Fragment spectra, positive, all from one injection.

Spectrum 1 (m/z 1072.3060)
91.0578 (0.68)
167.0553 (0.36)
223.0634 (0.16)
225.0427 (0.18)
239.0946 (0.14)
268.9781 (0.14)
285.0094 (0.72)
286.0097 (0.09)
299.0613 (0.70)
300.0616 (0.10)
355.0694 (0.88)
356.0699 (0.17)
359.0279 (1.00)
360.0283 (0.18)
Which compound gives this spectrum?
Likely siloxane background ion. Estimated probability 0.95. Retention 8.0 min.

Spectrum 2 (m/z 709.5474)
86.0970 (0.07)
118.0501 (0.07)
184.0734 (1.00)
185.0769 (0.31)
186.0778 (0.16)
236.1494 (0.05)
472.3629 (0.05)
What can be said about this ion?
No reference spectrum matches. No confident formula. By mass alone: 118.0501 C4H8NO3+, 86.0970 C5H12N+. Retention 7.9 min.

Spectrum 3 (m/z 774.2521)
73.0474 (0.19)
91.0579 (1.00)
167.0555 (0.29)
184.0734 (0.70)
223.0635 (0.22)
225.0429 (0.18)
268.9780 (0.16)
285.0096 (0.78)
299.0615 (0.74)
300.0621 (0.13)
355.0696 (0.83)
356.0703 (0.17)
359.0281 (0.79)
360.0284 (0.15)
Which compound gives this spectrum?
Likely siloxane background ion. Estimated probability 0.95. Retention 8.0 min.

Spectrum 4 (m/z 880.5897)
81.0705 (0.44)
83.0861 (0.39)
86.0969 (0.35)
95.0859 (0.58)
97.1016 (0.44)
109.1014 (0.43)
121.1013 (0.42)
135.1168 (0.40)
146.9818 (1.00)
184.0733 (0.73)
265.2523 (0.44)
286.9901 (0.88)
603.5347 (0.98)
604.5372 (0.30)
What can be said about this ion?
Tentative composition C45H87NO13P+. Estimated probability 0.67. Retention 7.9 min.

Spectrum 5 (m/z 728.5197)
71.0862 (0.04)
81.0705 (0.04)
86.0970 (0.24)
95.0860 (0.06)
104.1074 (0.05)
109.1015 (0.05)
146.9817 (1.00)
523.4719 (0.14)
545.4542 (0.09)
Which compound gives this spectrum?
Ion C38H76NNaO8P+, likely [M+Na]+ of C38H76NO8P; structure open. Estimated probability 0.91. Retention 7.9 min.

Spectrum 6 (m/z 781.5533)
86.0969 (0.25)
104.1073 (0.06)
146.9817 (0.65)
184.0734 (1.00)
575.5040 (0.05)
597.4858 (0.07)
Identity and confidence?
Tentative composition C42H80NNaO8P+. Likely class: Glycerophospholipids. What was isolated is the M+1 isotope of that ion. Estimated probability 0.82. Retention 7.9 min.

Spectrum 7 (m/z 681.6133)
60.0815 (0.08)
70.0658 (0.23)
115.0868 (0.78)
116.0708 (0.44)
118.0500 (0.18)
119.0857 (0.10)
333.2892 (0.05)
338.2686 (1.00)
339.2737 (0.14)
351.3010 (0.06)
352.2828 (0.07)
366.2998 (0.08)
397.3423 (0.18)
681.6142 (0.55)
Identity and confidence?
Ion C41H81N2O5+, likely [M+H]+ of C41H80N2O5; structure open. Estimated probability 0.92. Retention 8.0 min.
Structure candidates for C41H80N2O5 [M+H]+, most likely first: 0.13 5-amino-2-(8-icosanoyloxyhexadecanoylamino)pentanoic acid, CCCCCCCCCCCCCCCCCCCC(=O)OC(CCCCCCCC)CCCCCCC(=O)NC(CCCN)C(=O)O; 0.10 CCCCCCCCCCCCCCCCCC(=O)OC(CCCCCCCCC)CCCCCCCC(=O)NC(CCCN)C(=O)O; 0.05 CCCCCCCCCCCCCCCCCC(=O)OC(CCCCCCCCCCCCCCC)CC(=O)NC(CCCN)C(=O)O; 0.05 CCCCCCCCCCCCCCCCCCCCC(=O)OC(CCCCCCC)CCCCCCC(=O)NC(CCCN)C(=O)O; 0.67 none of these

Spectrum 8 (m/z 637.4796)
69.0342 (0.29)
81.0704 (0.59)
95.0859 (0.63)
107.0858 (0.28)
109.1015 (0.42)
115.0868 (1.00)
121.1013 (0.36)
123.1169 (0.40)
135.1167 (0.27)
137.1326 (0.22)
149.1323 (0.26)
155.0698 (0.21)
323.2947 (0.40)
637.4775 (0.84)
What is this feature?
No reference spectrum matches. No confident formula. By mass alone: 121.1013 C9H13+, 115.0868 C5H11N2O+, 109.1015 C8H13+, 95.0859 C7H11+, 81.0704 C6H9+. Retention 8.0 min.

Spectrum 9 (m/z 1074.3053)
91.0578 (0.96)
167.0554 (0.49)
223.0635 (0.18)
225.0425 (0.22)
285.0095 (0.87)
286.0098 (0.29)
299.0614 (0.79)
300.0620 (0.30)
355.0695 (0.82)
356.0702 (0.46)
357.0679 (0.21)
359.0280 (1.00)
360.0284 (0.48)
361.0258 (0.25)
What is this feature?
Likely siloxane background ion. Estimated probability 0.95. Retention 8.0 min.

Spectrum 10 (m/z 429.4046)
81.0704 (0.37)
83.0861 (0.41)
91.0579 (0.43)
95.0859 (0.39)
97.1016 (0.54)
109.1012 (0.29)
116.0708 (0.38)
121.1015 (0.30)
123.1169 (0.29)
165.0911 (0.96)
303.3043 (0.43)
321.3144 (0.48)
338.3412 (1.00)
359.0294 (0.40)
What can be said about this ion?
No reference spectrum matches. Tentative formulas, best first: C25H53N2O3+ (80% of fragment height). Top candidate: [M+H]+ of C25H52N2O3. Losses from the precursor: C3H9NO2 to 338.3412. By mass alone: 116.0708 C5H10NO2+, 97.1016 C7H13+, 95.0859 C7H11+, 83.0861 C6H11+, 81.0704 C6H9+. Retention 8.0 min.

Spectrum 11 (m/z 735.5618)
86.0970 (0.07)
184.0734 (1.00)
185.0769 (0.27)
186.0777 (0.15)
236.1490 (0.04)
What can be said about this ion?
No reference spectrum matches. Tentative formulas, best first: C39H80N2O8P+ (96% of fragment height). By mass alone: 86.0970 C5H12N+. Retention 7.9 min.

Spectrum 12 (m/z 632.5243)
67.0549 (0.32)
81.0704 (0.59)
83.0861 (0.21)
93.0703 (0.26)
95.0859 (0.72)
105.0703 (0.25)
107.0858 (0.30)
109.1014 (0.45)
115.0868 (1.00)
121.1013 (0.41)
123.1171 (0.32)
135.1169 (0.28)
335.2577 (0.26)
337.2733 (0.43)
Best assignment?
The ion is C39H70NO5+. Likely class: Glycerolipids. Estimated probability 1.00. Retention 8.0 min.

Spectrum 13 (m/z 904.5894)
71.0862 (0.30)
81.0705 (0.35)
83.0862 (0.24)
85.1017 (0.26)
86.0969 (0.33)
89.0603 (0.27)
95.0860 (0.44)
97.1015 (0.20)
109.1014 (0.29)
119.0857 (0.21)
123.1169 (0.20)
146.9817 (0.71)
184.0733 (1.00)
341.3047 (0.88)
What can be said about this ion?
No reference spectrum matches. No confident formula. By mass alone: 109.1014 C8H13+, 95.0860 C7H11+, 86.0969 C5H12N+, 81.0705 C6H9+, 71.0862 C5H11+. Retention 8.0 min.

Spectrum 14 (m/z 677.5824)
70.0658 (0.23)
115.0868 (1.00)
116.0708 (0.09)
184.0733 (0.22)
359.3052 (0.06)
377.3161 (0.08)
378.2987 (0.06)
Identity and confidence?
[M+H]+ of C41H76N2O5; a weak lead is CCCC=CCC=CCCCCCCCC(=O)OC(CCCCCCCCCCC)CCCCCCCC(=O)NC(CCCN)C(=O)O or something close to it. Estimated probability 0.53. Retention 8.0 min.

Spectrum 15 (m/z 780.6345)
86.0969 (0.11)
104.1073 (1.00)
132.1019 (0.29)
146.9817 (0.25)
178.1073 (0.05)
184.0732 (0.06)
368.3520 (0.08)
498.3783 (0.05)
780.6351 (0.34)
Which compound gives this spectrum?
Tentative composition C46H86NO8+. Retention 8.0 min.

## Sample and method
Mass spectrometer: Q Exactive Plus
Run type: pooled QC
Study: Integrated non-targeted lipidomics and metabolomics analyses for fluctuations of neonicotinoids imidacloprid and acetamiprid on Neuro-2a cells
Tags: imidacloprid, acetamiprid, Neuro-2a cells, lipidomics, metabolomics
